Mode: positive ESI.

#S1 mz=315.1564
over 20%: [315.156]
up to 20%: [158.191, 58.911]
Ion formula probably C17H24NaO4+. This ion alone may not settle the call. Elutes at 309 s.

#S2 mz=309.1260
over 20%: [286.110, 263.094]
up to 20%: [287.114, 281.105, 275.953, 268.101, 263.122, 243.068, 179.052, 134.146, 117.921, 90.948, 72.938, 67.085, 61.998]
Likely iron adduct ion: FeC14H25N2O2+. Confidence 0.58. Elutes at 354 s.

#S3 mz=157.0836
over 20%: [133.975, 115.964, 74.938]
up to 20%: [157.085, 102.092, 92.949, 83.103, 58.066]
Unassigned. Elutes at 536 s.

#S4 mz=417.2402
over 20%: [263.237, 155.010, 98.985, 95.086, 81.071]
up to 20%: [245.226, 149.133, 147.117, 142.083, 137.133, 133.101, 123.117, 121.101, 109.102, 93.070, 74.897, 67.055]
Ion formula probably C21H38O6P+. Confidence 0.64. Elutes at 387 s.
Peaks:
  263.237 C18H31O+
  245.226 C18H29+
  155.010 C3H8O5P+
  149.133 C11H17+
  147.117 C11H15+
  137.133 C10H17+
  133.101 C10H13+
  123.117 C9H15+
  121.101 C9H13+
  109.102 C8H13+
  98.985 H4O4P+
  95.086 C7H11+
  93.070 C7H9+
  81.071 C6H9+
  67.055 C5H7+
Chance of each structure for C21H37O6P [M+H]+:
  43% CPA(18:2(9Z,12Z)/0:0), CCCCCC=CCC=CCCCCCCCC(=O)OCC1COP(=O)(O)O1
  57% something else

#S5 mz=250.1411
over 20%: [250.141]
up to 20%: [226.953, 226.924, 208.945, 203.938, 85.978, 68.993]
Reads as inorganic or metal-containing ion. Confidence 0.80. Elutes at 258 s.

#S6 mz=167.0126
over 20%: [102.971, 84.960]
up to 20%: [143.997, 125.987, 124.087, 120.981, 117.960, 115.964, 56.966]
Reads as inorganic or metal-containing ion. Confidence 0.80. Elutes at 300 s.

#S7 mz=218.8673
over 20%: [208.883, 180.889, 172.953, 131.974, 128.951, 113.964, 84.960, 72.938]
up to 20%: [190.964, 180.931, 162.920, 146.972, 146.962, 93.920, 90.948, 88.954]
Reads as inorganic or metal-containing ion. Confidence 0.80. Elutes at 720 s.

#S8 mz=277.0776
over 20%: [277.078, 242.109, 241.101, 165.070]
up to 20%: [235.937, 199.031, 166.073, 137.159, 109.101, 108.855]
[M+H-H2O]+ of C19H15ClO; best candidate, uncertain: (2-Chlorophenyl)diphenylmethanol, OC(c1ccccc1)(c1ccccc1)c1ccccc1Cl. Likely class: Triphenyl compounds. Confidence 0.67. Elutes at 278 s.
Peaks:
  277.078 C19H14Cl+ (precursor)
  242.109 C19H14+•
  241.101 C19H13+ loss of HCl
  199.031 C13H8Cl+ loss of C6H6
  165.070 C13H9+
Chance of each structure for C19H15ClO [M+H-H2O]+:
  67% (2-Chlorophenyl)diphenylmethanol, OC(c1ccccc1)(c1ccccc1)c1ccccc1Cl
  3% (4-chlorophenyl)-diphenylmethanol, OC(c1ccccc1)(c1ccccc1)c1ccc(Cl)cc1
  30% something else

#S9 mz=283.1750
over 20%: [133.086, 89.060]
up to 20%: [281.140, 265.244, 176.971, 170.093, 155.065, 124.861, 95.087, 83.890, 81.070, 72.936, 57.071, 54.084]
[M+H]+ of C12H26O7, probably Hexaethylene glycol, OCCOCCOCCOCCOCCOCCO. A better scan would help confirm this. Confidence 0.87. Elutes at 444 s.
Peaks:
  133.086 C6H13O3+ (*CCOCCOCCO)
  95.087 C7H11+
  89.060 C4H9O2+ (*CCOCCO)
  81.070 C6H9+
  57.071 C4H9+
Chance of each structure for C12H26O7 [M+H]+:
  87% Hexaethylene glycol, OCCOCCOCCOCCOCCOCCO
  13% something else

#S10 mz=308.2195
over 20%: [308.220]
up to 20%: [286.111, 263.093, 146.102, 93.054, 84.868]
Ion formula C16H31NNaO3+; adduct and structure open. This ion alone may not settle the call. Elutes at 355 s.

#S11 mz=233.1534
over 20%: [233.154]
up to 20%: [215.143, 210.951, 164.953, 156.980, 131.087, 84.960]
Ion formula probably C15H21O2+. Elutes at 291 s.

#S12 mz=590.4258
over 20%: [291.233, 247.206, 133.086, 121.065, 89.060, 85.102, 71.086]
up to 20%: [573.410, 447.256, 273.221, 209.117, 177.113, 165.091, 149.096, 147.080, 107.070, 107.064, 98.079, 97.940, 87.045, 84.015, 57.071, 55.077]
[M+NH4]+ of C31H56O9; a weak lead is CCCCCCCCCc1ccc(OCCOCCOCCOCCOCCOCCOCCOCCO)cc1 or something close to it. Confidence 0.53. Elutes at 412 s.
Peaks:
  291.233 C19H31O2+
  273.221 C19H29O+
  247.206 C17H27O+
  209.117 C12H17O3+
  165.091 C10H13O2+
  147.080 C10H11O+
  121.065 C8H9O+
  107.070 C4H11O3+
  87.045 C4H7O2+
  85.102 C6H13+
  71.086 C5H11+
  57.071 C4H9+
Chance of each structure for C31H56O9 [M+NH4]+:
  42% CCCCCCCCCc1ccc(OCCOCCOCCOCCOCCOCCOCCOCCO)cc1
  7% CCCCCCC(C)(C)c1ccc(OCCOCCOCCOCCOCCOCCOCCOCCO)cc1
  3% CCC(C)CCC(CC)c1ccc(OCCOCCOCCOCCOCCOCCOCCOCCO)cc1
  48% something else

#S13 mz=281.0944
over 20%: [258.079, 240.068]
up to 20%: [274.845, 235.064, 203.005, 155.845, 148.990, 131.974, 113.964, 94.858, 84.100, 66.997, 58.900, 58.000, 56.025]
Likely iron adduct ion: FeC12H21N2O2+. Confidence 0.77. Elutes at 280 s.

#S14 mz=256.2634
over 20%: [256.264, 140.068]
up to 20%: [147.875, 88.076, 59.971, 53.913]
Ion formula probably C16H34NO+. Elutes at 450 s.

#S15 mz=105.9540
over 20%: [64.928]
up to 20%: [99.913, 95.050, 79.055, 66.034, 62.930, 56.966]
Reads as inorganic or metal-containing ion. Confidence 0.80. Elutes at 472 s.

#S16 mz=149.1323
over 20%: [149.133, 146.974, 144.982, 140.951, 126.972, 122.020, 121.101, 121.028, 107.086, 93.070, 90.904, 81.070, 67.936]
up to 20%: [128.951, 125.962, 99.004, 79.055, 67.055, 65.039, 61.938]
Ion formula probably C11H17+. Elutes at 345 s.

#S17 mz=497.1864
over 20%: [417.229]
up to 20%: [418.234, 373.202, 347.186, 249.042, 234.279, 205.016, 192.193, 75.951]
Neutral losses: SO3 to 417.229. Candidate ion formulas, none certain: C23H34N2O6PS+ (score 0.15, explains 69%). Elutes at 390 s.

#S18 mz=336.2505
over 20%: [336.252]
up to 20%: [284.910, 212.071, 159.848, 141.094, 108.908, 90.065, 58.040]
Ion formula probably C18H35NNaO3+. Elutes at 347 s.

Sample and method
Source: Rattus norvegicus
Instrument: Q Exactive
Sample metadata: material: blood plasma; strain: Sprague Dawley; time: time point 4; method: C18 reverse phase, positive mode, Q Exactive; latitude and longitude as deposited: 42.06 N, 87.67 W; sleep: sleep deprivation; treatment: prebiotic diet (GOS and polydextrose); extract: methanol-water methanol-water (4:1)
Title: ONR Primary - Stool and Plasma
Accession: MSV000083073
